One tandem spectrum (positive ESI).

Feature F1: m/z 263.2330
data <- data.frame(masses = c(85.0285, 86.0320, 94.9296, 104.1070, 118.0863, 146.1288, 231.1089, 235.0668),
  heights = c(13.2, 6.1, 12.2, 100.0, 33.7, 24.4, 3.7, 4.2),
  ion = c("C4H5O2+", NA, NA, "C5H14NO+", "C5H12NO2+", NA, NA, NA))
Annotation: Best ion formula, uncertain: C13H31N2O3+. RT = 0.3 min

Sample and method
Source given for the study: environmental samples
Mass spectrometer: Q Exactive
This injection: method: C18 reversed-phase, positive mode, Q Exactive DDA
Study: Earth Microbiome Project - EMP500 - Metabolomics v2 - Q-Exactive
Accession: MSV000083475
